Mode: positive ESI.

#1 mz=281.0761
    152.032; 999 C5H7NNaO3+
    170.046; 128 C7H8NO4+
    130.052; 119
    176.930; 66
    153.077; 64
    171.010; 64
    147.988; 61 C3H2NO6+
    281.076; 61 C10H14N2NaO6+ precursor
    111.119; 59
    110.959; 57
    113.942; 57
    149.030; 57
    180.860; 57
    216.104; 57
    138.984; 55
    153.006; 55
    153.033; 55
    158.007; 55
Interpretation: Ion formula probably C10H14N2NaO6+. This ion alone may not settle the call. RT = 365 s

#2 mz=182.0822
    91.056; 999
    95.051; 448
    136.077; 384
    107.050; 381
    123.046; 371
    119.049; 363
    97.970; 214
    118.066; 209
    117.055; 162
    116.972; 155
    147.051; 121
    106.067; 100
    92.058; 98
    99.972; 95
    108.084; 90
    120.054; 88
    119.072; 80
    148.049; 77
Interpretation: Neutral losses: CH2O2 + H2O to 118.066, C2H5NO2 to 107.050. RT = 487 s

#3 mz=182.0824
    119.050; 999 C8H7O+ (loss of CH5NO2)
    91.056; 814
    107.049; 604 C7H7O+ (loss of C2H5NO2)
    123.045; 599 C7H7O2+ (loss of C2H5NO)
    136.075; 509 C8H10NO+ (loss of CH2O2)
    95.050; 504 C6H7O+ (loss of C3H5NO2)
    109.065; 217 C7H9O+ (loss of C2H3NO2)
    118.064; 212 C8H8N+ (loss of CH2O2 + H2O)
    92.057; 180
    98.964; 171
    117.059; 171
    140.055; 110
    137.086; 102
    102.051; 95
    104.062; 95
    111.083; 95
    84.941; 93
    97.967; 85
Interpretation: [M+H]+ of C9H11NO3; best candidate, uncertain: Tyrosine, NC(Cc1ccc(O)cc1)C(=O)O. Class: Carboxylic acids and derivatives. A better scan would help confirm this. RT = 492 s.
Candidates for C9H11NO3 [M+H]+, with the chance of each: Tyrosine, NC(Cc1ccc(O)cc1)C(=O)O, p=0.57; none of these, p=0.43

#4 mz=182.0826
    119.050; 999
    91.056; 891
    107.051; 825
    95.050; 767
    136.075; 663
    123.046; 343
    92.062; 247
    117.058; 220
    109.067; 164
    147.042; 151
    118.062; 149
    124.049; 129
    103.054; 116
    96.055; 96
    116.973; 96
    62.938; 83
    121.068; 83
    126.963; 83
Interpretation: Neutral losses: CH2O2 to 136.075. RT = 493 s

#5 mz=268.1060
    136.062; 999 C5H6N5+
    119.033; 129
    170.956; 126
    213.863; 120
    202.130; 118
    189.052; 115
    124.020; 112
    129.104; 104
    137.066; 101
    109.052; 98
    156.978; 87
    114.050; 81
    132.946; 81
    252.908; 78
    117.995; 76
    139.108; 76
    155.092; 76 C6H11N4O+
    191.913; 76
Interpretation: Tentatively Adenosine, Nc1ncnc2c1ncn2C1OC(CO)C(O)C1O or a related isomer (C10H13N5O4, [M+H]+). Class: Purine nucleosides. RT = 660 s.
Candidates for C10H13N5O4 [M+H]+, with the chance of each: Adenosine, Nc1ncnc2c1ncn2C1OC(CO)C(O)C1O, p=0.17; 2-(hydroxymethyl)-5-(2-imino-1H-purin-9-yl)oxolane-3,4-diol, N=c1nc2c(c[nH]1)ncn2C1OC(CO)C(O)C1O, p=0.07; none of these, p=0.76

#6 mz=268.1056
    136.063; 999
    137.065; 291
    119.037; 198
    97.991; 136
    115.970; 89
    155.038; 89
    151.143; 80
    95.045; 76
    117.961; 73
    197.143; 69
    106.005; 67
    117.999; 65
    137.050; 65
    125.023; 60 C6H5O3+
    159.890; 60
    204.874; 60
    142.080; 58
    182.098; 58
Interpretation: [M+H]+ of C10H13N5O4; best candidate, uncertain: Adenosine, Nc1ncnc2c1ncn2C1OC(CO)C(O)C1O. RT = 669 s.
Candidates for C10H13N5O4 [M+H]+, with the chance of each: Adenosine, Nc1ncnc2c1ncn2C1OC(CO)C(O)C1O, p=0.69; none of these, p=0.31

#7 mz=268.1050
    136.062; 999 C5H6N5+
    119.035; 136
    120.038; 136
    117.961; 112
    137.069; 107
    137.039; 64
    188.118; 64
    251.058; 63
    131.017; 61
    135.926; 59
    126.010; 57
    150.074; 53
    170.956; 53
    218.832; 53
    201.923; 52
    118.000; 50
    106.005; 48
    183.082; 46
Interpretation: Tentatively Adenosine, Nc1ncnc2c1ncn2C1OC(CO)C(O)C1O or a related isomer (C10H13N5O4, [M+H]+). Class: Purine nucleosides. RT = 677 s.
Candidates for C10H13N5O4 [M+H]+, with the chance of each: Adenosine, Nc1ncnc2c1ncn2C1OC(CO)C(O)C1O, p=0.23; 2-(hydroxymethyl)-5-(2-imino-1H-purin-9-yl)oxolane-3,4-diol, N=c1nc2c(c[nH]1)ncn2C1OC(CO)C(O)C1O, p=0.03; none of these, p=0.74

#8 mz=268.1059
    136.062; 999 C5H6N5+
    137.065; 292
    119.037; 232
    113.989; 81
    108.090; 79
    116.003; 77
    170.927; 77
    140.072; 75 C7H10NO2+
    142.080; 68
    110.106; 66
    184.993; 64
    134.940; 62
    151.002; 62
    97.988; 60 C3NO3+
    94.039; 56 C4H4N3+
    115.954; 56
    176.058; 56 C7H6N5O+ (loss of C3H8O3)
    109.104; 54
Interpretation: Tentatively Adenosine, Nc1ncnc2c1ncn2C1OC(CO)C(O)C1O or a related isomer (C10H13N5O4, [M+H]+). A better scan would help confirm this. RT = 682 s.
Candidates for C10H13N5O4 [M+H]+, with the chance of each: Adenosine, Nc1ncnc2c1ncn2C1OC(CO)C(O)C1O, p=0.24; none of these, p=0.76

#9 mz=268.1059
    136.061; 999
    119.035; 141
    137.065; 109
    152.055; 58
    151.984; 56
    109.104; 53
    95.086; 52 C7H11+
    118.000; 48
    60.080; 47 C3H10N+
    97.990; 47
    138.060; 45
    208.090; 44
    255.926; 44
    111.096; 42
    154.085; 42 C8H12NO2+
    178.075; 41
    185.965; 39
    133.975; 38
Interpretation: Likely Adenosine, Nc1ncnc2c1ncn2C1OC(CO)C(O)C1O (C10H13N5O4, [M+H]+). RT = 688 s.
Candidates for C10H13N5O4 [M+H]+, with the chance of each: Adenosine, Nc1ncnc2c1ncn2C1OC(CO)C(O)C1O, p=0.72; none of these, p=0.28

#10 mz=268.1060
    136.062; 999 C5H6N5+ protonated adenine
    119.037; 153
    137.062; 118
    94.041; 46 C4H4N3+
    100.966; 36
    115.964; 36
    139.004; 35
    196.116; 32
    97.992; 31
    109.052; 31
    120.034; 31
Interpretation: Likely Adenosine, Nc1ncnc2c1ncn2C1OC(CO)C(O)C1O (C10H13N5O4, [M+H]+). RT = 693 s.
Candidates for C10H13N5O4 [M+H]+, with the chance of each: Adenosine, Nc1ncnc2c1ncn2C1OC(CO)C(O)C1O, p=0.73; none of these, p=0.27

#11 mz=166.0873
    103.055; 999 C8H7+ (loss of CH5NO2)
    120.081; 484 C8H10N+ (loss of CH2O2)
    104.059; 226
    102.047; 165
    91.051; 159
    144.978; 93
    119.091; 85
    121.084; 80
    105.979; 72
    107.048; 69 C7H7O+ (loss of C2H5NO)
    133.012; 69
    118.064; 61 C8H8N+ (loss of CH4O2)
Interpretation: [M+H]+ of C9H11NO2; best candidate, uncertain: Phenylalanine, NC(Cc1ccccc1)C(=O)O. RT = 772 s.
Candidates for C9H11NO2 [M+H]+, with the chance of each: Phenylalanine, NC(Cc1ccccc1)C(=O)O, p=0.66; none of these, p=0.34

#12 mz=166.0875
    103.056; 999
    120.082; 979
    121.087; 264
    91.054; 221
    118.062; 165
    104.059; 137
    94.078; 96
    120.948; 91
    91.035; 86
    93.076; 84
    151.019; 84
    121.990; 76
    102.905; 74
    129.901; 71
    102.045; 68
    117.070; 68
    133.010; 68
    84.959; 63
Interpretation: The ion is C9H12NO2+. A better scan would help confirm this. RT = 774 s

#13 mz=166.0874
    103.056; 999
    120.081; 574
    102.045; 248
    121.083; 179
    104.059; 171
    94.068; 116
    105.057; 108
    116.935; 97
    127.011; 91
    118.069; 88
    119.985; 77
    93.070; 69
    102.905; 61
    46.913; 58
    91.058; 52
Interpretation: Ion formula probably C9H12NO2+. A better scan would help confirm this. Some main peaks are unassigned, so the spectrum may be mixed. RT = 785 s

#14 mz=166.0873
    120.081; 999 C8H10N+ (loss of CH2O2)
    103.055; 857 C8H7+ (loss of CH5NO2)
    104.060; 236
    102.047; 162
    91.057; 112
    51.932; 107
    119.072; 99
    121.087; 99
    108.055; 91
    106.069; 79
    130.962; 79
    118.066; 76 C8H8N+ (loss of CH4O2)
    107.048; 66 C7H7O+ (loss of C2H5NO)
    60.978; 58
    118.942; 56
    122.086; 56
    128.937; 56
    132.046; 53 C8H6NO+ (loss of CH6O)
Interpretation: [M+H]+ of C9H11NO2; best candidate, uncertain: Phenylalanine, NC(Cc1ccccc1)C(=O)O. RT = 798 s.
Candidates for C9H11NO2 [M+H]+, with the chance of each: Phenylalanine, NC(Cc1ccccc1)C(=O)O, p=0.65; none of these, p=0.35

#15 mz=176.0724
    130.065; 999 C9H8N+ (loss of CH2O2)
    131.070; 383
    158.057; 205
    103.050; 113
    120.082; 82 C8H10N+ (loss of C2O2)
    128.049; 76 C9H6N+ (loss of CH4O2)
    113.946; 67
    125.072; 62
    132.067; 53
    120.903; 49
Interpretation: Likely formula C10H9NO2 ([M+H]+, ion C10H10NO2+). A better scan would help confirm this. RT = 806 s.
Candidates for C10H9NO2 [M+H]+, with the chance of each: 4-hydroxy-3-methyl-1H-quinolin-2-one, Cc1c(O)c2ccccc2[nH]c1=O, p=0.15; none of these, p=0.85

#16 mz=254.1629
    195.113; 999 C10H15N2O2+ (loss of CH5N3)
    167.118; 615 C9H15N2O+ (loss of C2H5N3O)
    125.073; 379
    196.118; 262
    98.062; 153
    194.130; 145 C10H16N3O+ (loss of CH4N2O)
    168.121; 122
    154.076; 113
    120.077; 108 C3H10N3O2+
    122.082; 86
    136.077; 86 C8H10NO+
    100.095; 75
    140.084; 74
    193.102; 74
    99.099; 72
    114.055; 70 C5H8NO2+
    138.073; 70
    193.065; 70
Interpretation: Tentatively Verpacamide A, NC(N)=NCCCC1NC(=O)C2CCCN2C1=O or a related isomer (C11H19N5O2, [M+H]+). Class: Carboxylic acids and derivatives. A better scan would help confirm this. RT = 810 s.
Candidates for C11H19N5O2 [M+H]+, with the chance of each: Verpacamide A, NC(N)=NCCCC1NC(=O)C2CCCN2C1=O, p=0.62; none of these, p=0.38

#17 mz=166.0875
    103.056; 999 C8H7+ (loss of CH5NO2)
    120.082; 656 C8H10N+ (loss of CH2O2)
    121.084; 165
    115.057; 78
    91.057; 68
    108.058; 57
    102.047; 53
    149.063; 45
    142.064; 43
    118.064; 42 C8H8N+ (loss of CH4O2)
    108.957; 41
    93.069; 37
    94.067; 37
    103.981; 37
    112.993; 37
    119.070; 37
    92.061; 36
    116.971; 35
Interpretation: [M+H]+ of C9H11NO2; best candidate, uncertain: Phenylalanine, NC(Cc1ccccc1)C(=O)O. RT = 847 s.
Candidates for C9H11NO2 [M+H]+, with the chance of each: Phenylalanine, NC(Cc1ccccc1)C(=O)O, p=0.65; none of these, p=0.35

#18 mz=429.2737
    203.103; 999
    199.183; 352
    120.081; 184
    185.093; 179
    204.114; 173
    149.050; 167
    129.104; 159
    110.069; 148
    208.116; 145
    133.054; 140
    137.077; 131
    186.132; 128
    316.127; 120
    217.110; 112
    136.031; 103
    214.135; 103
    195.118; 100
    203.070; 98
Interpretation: Unassigned. RT = 885 s

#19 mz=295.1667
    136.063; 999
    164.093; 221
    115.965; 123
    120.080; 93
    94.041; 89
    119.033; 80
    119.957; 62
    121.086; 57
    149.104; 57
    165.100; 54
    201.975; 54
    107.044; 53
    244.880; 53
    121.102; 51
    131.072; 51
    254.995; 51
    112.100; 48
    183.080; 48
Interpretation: Candidate ion formulas, none certain: C15H23N2O4+ 0.34. RT = 885 s

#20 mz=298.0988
    136.064; 999
    137.062; 231
    223.151; 119
    120.082; 80 C8H10N+
    145.077; 80 C9H9N2+
    110.076; 78
    145.036; 76
    179.096; 76
    183.109; 72
    185.080; 72
    203.905; 72
    97.030; 70 C5H5O2+
    119.039; 70
    194.072; 70
    192.032; 68
    197.057; 68
    118.093; 65
    174.139; 65
Interpretation: Likely 5'-methylthioadenosine, CSCC1OC(n2cnc3c(N)ncnc32)C(O)C1O or a close isomer (C11H15N5O3S, [M+H]+). Class: 5'-deoxyribonucleosides. RT = 891 s.
Candidates for C11H15N5O3S [M+H]+, with the chance of each: 5'-methylthioadenosine, CSCC1OC(n2cnc3c(N)ncnc32)C(O)C1O, p=0.36; CSC1C(O)C(CO)OC1n1cnc2c(N)ncnc21, p=0.07; none of these, p=0.57

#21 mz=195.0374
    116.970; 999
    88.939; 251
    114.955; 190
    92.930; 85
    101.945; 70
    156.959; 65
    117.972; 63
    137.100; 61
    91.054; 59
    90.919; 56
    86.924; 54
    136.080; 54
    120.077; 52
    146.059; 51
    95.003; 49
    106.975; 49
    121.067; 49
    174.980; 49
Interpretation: Likely inorganic or metal-containing ion. RT = 892 s

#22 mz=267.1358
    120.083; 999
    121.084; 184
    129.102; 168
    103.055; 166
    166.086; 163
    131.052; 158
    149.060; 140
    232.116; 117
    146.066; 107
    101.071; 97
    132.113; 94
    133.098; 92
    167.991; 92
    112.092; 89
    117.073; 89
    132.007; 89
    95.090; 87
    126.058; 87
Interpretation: Unknown. RT = 893 s

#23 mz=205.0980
    118.066; 999 C8H8N+ (loss of C3H5NO2)
    143.072; 634
    144.079; 398
    115.053; 378 C9H7+ (loss of C2H6N2O2)
    130.066; 344 C9H8N+ (loss of C2H5NO2)
    146.058; 316
    132.080; 303 C9H10N+ (loss of C2H3NO2)
    117.061; 259
    142.068; 254
    119.070; 208
    116.058; 164
    91.058; 151
    170.060; 144 C11H8NO+ (loss of H2O + NH3)
    155.055; 105
    100.955; 95
    188.066; 90
    134.945; 85
    147.049; 85
Interpretation: Likely formula C11H12N2O2 ([M+H]+, ion C11H13N2O2+). Class: Indoles and derivatives. RT = 908 s

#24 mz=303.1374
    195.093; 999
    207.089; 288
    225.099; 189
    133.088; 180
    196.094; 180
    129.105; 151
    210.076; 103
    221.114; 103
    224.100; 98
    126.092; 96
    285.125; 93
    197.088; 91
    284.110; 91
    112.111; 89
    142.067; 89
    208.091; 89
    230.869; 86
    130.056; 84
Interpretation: No confident match or formula. RT = 931 s

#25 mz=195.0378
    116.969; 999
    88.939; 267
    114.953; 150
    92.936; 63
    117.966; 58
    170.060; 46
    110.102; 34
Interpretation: Likely inorganic or metal-containing ion. RT = 932 s

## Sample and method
Sample origin: Pseudomonas aeruginosa
MS platform: maXis
Preparation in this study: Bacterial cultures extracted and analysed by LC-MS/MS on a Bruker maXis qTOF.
Strain: PAO1 phzF2 transposon mutant
Genotype: phzF2 transposon insertion mutant
Project: Paeruginosa PAO1 - PhzF2 metabolomics
